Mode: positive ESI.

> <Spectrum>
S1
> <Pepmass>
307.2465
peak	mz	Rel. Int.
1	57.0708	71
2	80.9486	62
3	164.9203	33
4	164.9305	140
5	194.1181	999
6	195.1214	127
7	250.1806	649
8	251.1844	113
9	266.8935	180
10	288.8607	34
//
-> Ion formula C19H32NO2+; adduct and structure open. What was isolated is the M+1 isotope of that ion. (p = 0.96). Elutes at 111 s.

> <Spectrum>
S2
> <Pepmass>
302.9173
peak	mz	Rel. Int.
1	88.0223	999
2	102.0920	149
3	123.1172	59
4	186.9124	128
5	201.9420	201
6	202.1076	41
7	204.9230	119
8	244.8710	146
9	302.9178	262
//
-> Low-mass fragments fit 102.0920 C5H12NO+. Elutes at 90 s.

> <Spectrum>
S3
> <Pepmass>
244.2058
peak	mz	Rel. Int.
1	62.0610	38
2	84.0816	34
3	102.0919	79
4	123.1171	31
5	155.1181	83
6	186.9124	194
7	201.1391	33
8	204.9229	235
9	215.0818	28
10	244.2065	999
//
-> Low-mass fragments fit 84.0816 C5H10N+. Elutes at 98 s.

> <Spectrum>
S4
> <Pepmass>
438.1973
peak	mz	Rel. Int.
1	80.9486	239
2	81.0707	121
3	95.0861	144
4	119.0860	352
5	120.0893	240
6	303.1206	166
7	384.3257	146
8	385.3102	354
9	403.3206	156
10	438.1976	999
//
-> Best ion formula, uncertain: C24H30NaO6+. What was isolated is the M+1 isotope of that ion. Elutes at 109 s.

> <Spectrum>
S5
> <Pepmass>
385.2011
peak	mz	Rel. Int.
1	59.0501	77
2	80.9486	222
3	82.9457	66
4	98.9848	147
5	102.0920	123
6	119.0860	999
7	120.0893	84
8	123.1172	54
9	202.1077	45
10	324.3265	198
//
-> Best ion formula, uncertain: C23H29O5+. (p = 0.54). Elutes at 98 s.
Fragment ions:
  59.0501 = C3H7O+
  119.0860 = C9H11+

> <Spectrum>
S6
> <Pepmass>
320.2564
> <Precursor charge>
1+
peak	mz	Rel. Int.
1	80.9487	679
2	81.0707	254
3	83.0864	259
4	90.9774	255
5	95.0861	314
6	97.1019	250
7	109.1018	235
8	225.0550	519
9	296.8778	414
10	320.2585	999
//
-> Low-mass fragments fit 109.1018 C8H13+, 97.1019 C7H13+, 95.0861 C7H11+, 83.0864 C6H11+, 81.0707 C6H9+. Elutes at 118 s.

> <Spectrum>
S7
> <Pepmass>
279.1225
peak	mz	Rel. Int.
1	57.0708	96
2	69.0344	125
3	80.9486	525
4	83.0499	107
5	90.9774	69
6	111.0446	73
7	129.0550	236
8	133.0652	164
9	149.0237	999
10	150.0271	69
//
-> Ion C15H19O5+, likely [M+H]+ of C15H18O5; structure open. (p = 0.80). Elutes at 95 s.
Fragment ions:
  57.0708 = C4H9+
  69.0344 = C4H5O+
  83.0499 = C5H7O+
  111.0446 = C6H7O2+
  129.0550 = C6H9O3+
  133.0652 = C9H9O+
  149.0237 = C8H5O3+

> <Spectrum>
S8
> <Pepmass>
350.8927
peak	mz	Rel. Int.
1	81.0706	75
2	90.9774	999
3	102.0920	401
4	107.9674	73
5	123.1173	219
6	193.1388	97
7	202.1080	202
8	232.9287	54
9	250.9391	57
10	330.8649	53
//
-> Low-mass fragments fit 102.0920 C5H12NO+, 81.0706 C6H9+. Elutes at 64 s.

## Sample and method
Source: Mus musculus
Instrument: Q Exactive Plus
Strain: Neuro-2a
Material: cells
Treatment: imidacloprid
Project: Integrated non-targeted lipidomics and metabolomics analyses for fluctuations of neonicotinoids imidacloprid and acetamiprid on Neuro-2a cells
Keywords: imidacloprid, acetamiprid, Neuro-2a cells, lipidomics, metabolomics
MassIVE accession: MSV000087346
